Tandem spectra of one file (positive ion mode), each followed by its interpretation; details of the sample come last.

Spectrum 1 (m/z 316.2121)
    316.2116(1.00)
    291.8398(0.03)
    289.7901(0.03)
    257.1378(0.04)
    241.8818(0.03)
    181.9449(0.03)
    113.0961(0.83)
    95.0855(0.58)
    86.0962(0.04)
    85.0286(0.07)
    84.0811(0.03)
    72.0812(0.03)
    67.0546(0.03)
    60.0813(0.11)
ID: Assigned ions: 113.0961 C7H13O+, 95.0855 C7H11+, 85.0286 C4H5O2+, 60.0813 C3H10N+. Likely formula C16H29NO5 ([M+H]+, ion C16H30NO5+). Elutes at 3.0 min.

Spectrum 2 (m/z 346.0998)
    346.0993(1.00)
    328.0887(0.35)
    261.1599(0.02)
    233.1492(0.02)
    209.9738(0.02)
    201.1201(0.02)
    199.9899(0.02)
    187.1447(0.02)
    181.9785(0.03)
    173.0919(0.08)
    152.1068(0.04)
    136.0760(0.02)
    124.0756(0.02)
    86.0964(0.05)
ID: Formula candidates: C11H16N5O8+, score 0.37. Losses from the precursor: H2O to 328.0887. Small ions: 173.0919 C7H13N2O3+, 152.1068 C9H14NO+, 136.0760 C8H10NO+, 86.0964 C5H12N+. Elutes at 2.9 min.

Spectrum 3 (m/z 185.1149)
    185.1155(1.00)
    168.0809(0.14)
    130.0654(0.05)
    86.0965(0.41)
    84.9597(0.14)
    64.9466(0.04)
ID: Not annotated. Elutes at 3.0 min.

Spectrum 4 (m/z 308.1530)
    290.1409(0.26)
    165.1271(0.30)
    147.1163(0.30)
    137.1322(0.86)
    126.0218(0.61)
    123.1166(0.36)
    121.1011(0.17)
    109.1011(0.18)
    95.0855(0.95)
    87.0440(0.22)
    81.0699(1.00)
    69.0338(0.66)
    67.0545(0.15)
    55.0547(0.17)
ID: Main product ions: 137.1322 C10H17+, 95.0855 C7H11+, 81.0699 C6H9+, 69.0338 C4H5O+. A weak lead: FA 11:1;O amide of taurine, C13H25NO5S, [M+H]+. Elutes at 2.8 min.

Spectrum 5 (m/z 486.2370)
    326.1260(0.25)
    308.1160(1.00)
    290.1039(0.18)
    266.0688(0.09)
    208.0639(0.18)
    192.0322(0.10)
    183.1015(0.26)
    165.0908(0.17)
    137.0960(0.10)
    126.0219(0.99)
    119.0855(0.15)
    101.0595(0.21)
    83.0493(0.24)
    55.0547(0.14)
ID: Small ions: 137.0960 C9H13O+, 119.0855 C9H11+, 101.0595 C5H9O2+, 83.0493 C5H7O+, 55.0547 C4H7+. Elutes at 3.0 min.

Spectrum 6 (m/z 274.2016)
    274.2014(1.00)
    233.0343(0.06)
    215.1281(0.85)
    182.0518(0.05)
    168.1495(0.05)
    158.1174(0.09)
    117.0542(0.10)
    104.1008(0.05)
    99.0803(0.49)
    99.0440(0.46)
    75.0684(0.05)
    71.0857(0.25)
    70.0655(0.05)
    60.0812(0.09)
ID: Main product ions: 215.1281 C11H19O4+, 99.0803 C6H11O+. Tentatively (4-carboxy-3-hexanoyloxybutyl)-trimethylazanium, CCCCCC(=O)OC(CC[N+](C)(C)C)CC(=O)O (C14H28NO4, [M]+). Likely class: Fatty Acyls. Elutes at 3.0 min.
Structure candidates for C14H28NO4 [M]+, most likely first: (4-carboxy-3-hexanoyloxybutyl)-trimethylazanium, CCCCCC(=O)OC(CC[N+](C)(C)C)CC(=O)O: 0.62; something else: 0.38

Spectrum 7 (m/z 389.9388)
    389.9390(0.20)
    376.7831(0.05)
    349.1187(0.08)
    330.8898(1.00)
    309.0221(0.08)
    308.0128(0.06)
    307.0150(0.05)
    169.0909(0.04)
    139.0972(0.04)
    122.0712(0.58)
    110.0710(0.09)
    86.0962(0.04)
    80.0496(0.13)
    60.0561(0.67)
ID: Small ions: 122.0712 C6H8N3+, 110.0710 C5H8N3+, 80.0496 C5H6N+. Elutes at 3.0 min.

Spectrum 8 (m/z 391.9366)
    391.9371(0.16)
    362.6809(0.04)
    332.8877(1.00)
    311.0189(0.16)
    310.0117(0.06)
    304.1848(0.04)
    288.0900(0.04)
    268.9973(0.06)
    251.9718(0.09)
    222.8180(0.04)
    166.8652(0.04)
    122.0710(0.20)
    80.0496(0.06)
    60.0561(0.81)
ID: Small ions: 122.0710 C6H8N3+, 80.0496 C5H6N+. Elutes at 2.8 min.

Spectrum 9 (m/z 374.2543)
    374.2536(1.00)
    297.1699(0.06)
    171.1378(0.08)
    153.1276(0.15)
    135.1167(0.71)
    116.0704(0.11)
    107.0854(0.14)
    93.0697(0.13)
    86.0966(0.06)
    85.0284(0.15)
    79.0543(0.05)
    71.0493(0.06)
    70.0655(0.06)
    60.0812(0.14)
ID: Peaks explained: 153.1276 C10H17O+, 85.0284 C4H5O2+. Likely formula C19H35NO6 ([M+H]+, ion C19H36NO6+). Elutes at 3.0 min.

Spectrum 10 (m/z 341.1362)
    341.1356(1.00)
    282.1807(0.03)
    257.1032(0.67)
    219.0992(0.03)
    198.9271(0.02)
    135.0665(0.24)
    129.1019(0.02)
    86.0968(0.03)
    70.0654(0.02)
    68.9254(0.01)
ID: Fragment formulas: 257.1032 C13H13N4O2+, 219.0992 C9H11N6O+, 135.0665 C6H7N4+. Likely formula C16H16N6O3 ([M+H]+, ion C16H17N6O3+). Elutes at 3.0 min.
Structure candidates for C16H16N6O3 [M+H]+, most likely first: clathridimine, CN1C(=N)NC(=Nc2nc(Cc3ccc4c(c3)OCO4)cn2C)C1=O: 0.14; Cc1noc(CNc2ncc(Cc3ccc4c(c3)OCO4)c(N)n2)n1 (in silico): 0.05; something else: 0.81

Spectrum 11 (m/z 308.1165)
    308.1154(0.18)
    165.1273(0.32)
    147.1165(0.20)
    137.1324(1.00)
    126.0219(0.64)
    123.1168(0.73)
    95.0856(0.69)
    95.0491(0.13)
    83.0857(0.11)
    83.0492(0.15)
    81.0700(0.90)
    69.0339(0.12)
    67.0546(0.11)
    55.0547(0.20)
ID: Peaks explained: 137.1324 C10H17+, 95.0856 C7H11+, 81.0700 C6H9+. A weak lead: FA 10:2;O2 amide of taurine, C12H21NO6S, [M+H]+. Elutes at 3.0 min.

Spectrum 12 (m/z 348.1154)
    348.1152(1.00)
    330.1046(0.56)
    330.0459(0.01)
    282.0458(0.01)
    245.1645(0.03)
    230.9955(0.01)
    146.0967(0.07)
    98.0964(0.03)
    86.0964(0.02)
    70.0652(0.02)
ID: Formula candidates: C21H19NO2P+, score 0.48. Losses from the precursor: H2O to 330.1046. Small ions: 146.0967 C10H12N+. Elutes at 2.9 min.

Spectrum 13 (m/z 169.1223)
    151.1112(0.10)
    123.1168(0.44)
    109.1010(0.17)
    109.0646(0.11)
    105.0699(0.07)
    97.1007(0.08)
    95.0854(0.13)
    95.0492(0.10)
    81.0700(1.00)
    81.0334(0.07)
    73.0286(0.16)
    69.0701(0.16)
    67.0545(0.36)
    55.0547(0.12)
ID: Ion formula C10H17O2+; adduct and structure open. A better scan would help confirm this. Elutes at 2.9 min.

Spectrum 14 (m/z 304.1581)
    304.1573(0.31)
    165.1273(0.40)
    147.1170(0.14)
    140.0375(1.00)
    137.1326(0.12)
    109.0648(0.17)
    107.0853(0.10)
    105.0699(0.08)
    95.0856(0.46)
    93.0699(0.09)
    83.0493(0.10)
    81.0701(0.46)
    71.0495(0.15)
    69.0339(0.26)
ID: Peaks explained: 140.0375 C3H10NO3S+, 95.0856 C7H11+, 81.0701 C6H9+. Tentative composition C14H26NO4S+. Elutes at 3.0 min.

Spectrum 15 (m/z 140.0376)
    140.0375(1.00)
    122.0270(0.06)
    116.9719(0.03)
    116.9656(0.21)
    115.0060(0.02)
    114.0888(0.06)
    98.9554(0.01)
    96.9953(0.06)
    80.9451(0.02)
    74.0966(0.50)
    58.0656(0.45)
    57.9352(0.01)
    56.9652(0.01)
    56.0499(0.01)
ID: Main product ions: 122.0270 C3H8NO2S+, 96.9953 CH5O3S+, 58.0656 C3H8N+. Ion formula C3H10NO3S+; adduct and structure open. Elutes at 2.9 min.

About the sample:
Source given for the study: environmental samples
Acquired on: Q Exactive
Method: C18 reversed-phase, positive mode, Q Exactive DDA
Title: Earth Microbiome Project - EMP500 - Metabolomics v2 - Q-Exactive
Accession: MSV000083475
